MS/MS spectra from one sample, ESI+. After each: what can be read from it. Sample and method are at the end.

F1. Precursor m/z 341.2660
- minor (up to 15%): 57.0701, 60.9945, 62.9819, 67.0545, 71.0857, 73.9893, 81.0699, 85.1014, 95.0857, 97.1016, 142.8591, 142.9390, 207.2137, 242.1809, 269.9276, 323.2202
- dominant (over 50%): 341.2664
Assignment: Small ions: 97.1016 C7H13+, 95.0857 C7H11+, 85.1014 C6H13+, 81.0699 C6H9+, 71.0857 C5H11+, 67.0545 C5H7+, 57.0701 C4H9+. Candidate ion formulas, none certain: C18H38NaO4+ (52% of fragment height). Observed at 1359 s.

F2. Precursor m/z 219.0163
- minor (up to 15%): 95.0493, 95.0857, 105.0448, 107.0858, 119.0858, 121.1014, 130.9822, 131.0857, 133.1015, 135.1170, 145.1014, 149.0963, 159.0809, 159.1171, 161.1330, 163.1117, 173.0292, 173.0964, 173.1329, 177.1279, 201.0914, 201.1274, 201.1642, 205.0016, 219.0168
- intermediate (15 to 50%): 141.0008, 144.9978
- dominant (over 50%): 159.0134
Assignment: Unknown. Observed at 1773 s.

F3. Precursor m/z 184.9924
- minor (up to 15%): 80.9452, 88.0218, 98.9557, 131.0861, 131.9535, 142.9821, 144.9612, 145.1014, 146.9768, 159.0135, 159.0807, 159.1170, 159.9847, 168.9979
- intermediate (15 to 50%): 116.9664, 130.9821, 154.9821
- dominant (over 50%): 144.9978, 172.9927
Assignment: Neutral losses: CH2O to 154.9821. Observed at 1773 s.

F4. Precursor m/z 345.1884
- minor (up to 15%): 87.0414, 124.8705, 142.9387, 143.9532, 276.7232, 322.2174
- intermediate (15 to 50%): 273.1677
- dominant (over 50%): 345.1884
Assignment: Best ion formula, uncertain: C15H30NaO7+. A better scan would help confirm this. Estimated probability 0.76. Observed at 1457 s.
Peak formulas, by exact mass: 273.1677 C12H26NaO5+ (C3H4O2 lost); 345.1884 precursor

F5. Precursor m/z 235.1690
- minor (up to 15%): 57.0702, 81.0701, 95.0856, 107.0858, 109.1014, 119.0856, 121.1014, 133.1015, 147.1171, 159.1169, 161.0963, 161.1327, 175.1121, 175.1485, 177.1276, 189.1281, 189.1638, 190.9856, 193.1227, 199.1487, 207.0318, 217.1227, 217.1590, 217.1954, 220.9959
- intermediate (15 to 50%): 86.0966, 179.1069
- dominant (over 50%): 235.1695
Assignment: Neutral losses: H2O to 217.1590, CH2O2 to 189.1638, C4H8 to 179.1069, C2H4O2 to 175.1485. Small ions: 161.1327 C12H17+, 159.1169 C12H15+, 147.1171 C11H15+, 133.1015 C10H13+, 121.1014 C9H13+, 119.0856 C9H11+, 109.1014 C8H13+, 107.0858 C8H11+, 95.0856 C7H11+, 86.0966 C5H12N+, 81.0701 C6H9+, 57.0702 C4H9+. Observed at 1591 s.

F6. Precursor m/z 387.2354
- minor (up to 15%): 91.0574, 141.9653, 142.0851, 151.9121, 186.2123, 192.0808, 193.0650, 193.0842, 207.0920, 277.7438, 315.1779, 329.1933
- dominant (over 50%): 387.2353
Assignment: Best ion formula, uncertain: C18H36NaO7+. Observed at 1438 s.

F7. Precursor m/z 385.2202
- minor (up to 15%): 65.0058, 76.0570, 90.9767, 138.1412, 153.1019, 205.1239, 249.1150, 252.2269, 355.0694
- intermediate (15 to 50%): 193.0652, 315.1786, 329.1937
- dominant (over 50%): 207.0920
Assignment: Best ion formula, uncertain: C18H34NaO7+. Another ion of the same compound would help confirm this. Some main peaks are unassigned, so the spectrum may be mixed. Observed at 1452 s.

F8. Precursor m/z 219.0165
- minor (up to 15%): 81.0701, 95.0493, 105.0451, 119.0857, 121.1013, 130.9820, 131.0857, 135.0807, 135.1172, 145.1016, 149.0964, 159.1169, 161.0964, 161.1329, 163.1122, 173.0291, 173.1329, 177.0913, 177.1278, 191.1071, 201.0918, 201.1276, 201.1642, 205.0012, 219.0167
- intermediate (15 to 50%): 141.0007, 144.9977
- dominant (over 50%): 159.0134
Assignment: Unknown. Observed at 1711 s.

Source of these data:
Instrument: Q Exactive HF
Extract: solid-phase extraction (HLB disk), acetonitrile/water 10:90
Setting: river, Luxembourg monitoring
Material: river surface water
Method: LC-HRMS Q Exactive HF, positive mode
Data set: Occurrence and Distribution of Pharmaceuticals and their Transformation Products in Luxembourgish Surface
